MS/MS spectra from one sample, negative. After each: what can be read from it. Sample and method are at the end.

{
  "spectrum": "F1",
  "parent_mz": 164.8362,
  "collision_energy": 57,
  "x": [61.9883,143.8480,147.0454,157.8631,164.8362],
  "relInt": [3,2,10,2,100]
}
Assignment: Likely inorganic or metal-containing ion. This scan alone may not settle the call. Confidence 0.78. Elutes at 5.7 min.

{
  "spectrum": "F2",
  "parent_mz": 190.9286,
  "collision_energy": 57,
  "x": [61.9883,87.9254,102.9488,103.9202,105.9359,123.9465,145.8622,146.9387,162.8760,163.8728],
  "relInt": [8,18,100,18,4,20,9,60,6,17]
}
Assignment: Likely inorganic or metal-containing ion. Confidence 0.80. Elutes at 5.7 min.

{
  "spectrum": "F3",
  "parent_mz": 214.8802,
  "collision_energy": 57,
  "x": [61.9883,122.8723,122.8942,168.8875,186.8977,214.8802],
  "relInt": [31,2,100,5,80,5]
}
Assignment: Likely inorganic or metal-containing ion. Confidence 0.80. Elutes at 5.7 min.

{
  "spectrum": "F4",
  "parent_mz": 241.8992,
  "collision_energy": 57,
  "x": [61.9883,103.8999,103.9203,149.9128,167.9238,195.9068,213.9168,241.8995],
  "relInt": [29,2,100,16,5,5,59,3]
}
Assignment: Likely inorganic or metal-containing ion. Confidence 0.80. Elutes at 5.7 min.

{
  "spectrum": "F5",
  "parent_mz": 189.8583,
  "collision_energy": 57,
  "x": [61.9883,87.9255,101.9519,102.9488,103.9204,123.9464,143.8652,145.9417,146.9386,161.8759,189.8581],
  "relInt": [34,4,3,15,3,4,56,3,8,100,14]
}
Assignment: Likely inorganic or metal-containing ion. Confidence 0.80. Elutes at 5.7 min.

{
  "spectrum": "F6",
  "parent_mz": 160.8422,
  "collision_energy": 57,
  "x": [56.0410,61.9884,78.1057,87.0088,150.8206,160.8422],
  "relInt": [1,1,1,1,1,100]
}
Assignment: Likely inorganic or metal-containing ion. This scan alone may not settle the call. Confidence 0.78. Elutes at 5.7 min.

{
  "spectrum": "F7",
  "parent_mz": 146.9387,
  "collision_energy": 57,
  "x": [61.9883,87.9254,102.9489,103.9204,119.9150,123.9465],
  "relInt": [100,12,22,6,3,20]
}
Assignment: Likely inorganic or metal-containing ion. Confidence 0.80. The spectrum may be mixed. Elutes at 5.7 min.

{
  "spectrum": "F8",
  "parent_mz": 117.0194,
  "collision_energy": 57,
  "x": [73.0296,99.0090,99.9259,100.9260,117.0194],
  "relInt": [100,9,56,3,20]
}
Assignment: Likely Succinic acid, O=C(O)CCC(=O)O (C4H6O4, [M-H]-). Confidence 0.75. Elutes at 5.7 min.
Peaks: 73.0296: C3H5O2- (loss of CO2); 99.0090: C4H3O3- (loss of H2O); 117.0194: C4H5O4- precursor
Ranked candidates for C4H6O4 [M-H]-: 75% Succinic acid, O=C(O)CCC(=O)O; 25% not listed

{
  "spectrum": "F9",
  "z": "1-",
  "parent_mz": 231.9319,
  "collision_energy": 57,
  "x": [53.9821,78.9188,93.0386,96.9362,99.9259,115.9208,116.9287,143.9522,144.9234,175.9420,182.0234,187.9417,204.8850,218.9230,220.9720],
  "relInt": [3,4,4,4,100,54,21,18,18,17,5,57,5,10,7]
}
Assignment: Likely inorganic or metal-containing ion. Confidence 0.80. Elutes at 5.8 min.

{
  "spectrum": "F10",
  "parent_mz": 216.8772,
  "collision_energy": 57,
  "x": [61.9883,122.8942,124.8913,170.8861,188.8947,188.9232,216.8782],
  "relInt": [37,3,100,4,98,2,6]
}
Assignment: Likely inorganic or metal-containing ion. Confidence 0.80. Elutes at 5.8 min.

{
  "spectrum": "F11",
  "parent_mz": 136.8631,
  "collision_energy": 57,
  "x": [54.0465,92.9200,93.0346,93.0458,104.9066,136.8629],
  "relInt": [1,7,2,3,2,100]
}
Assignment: No confident match or formula. Elutes at 5.8 min.

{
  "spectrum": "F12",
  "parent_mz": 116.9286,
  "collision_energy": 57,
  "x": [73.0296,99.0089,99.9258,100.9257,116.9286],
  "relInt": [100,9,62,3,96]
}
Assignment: Not annotated. The spectrum may be mixed. Elutes at 5.8 min.

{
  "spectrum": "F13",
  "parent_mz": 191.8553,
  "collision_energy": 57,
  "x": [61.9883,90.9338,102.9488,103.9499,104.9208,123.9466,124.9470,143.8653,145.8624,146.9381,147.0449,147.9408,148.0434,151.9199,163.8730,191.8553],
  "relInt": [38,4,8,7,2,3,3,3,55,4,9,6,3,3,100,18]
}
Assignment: Likely inorganic or metal-containing ion. Confidence 0.80. Elutes at 5.8 min.

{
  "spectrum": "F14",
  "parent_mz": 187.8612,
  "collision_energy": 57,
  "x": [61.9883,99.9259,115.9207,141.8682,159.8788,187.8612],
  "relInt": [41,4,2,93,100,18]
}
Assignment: Likely inorganic or metal-containing ion. Confidence 0.80. Elutes at 5.8 min.

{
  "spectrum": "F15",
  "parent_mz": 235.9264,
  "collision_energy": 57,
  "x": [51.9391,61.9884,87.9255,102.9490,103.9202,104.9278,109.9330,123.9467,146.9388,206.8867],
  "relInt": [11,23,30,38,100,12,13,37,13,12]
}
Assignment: Likely inorganic or metal-containing ion. Confidence 0.80. Elutes at 5.8 min.

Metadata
Source given for the study: Eggerthella lenta
MS platform: Thermo Q Exactive HF hybrid Orbitrap
Sample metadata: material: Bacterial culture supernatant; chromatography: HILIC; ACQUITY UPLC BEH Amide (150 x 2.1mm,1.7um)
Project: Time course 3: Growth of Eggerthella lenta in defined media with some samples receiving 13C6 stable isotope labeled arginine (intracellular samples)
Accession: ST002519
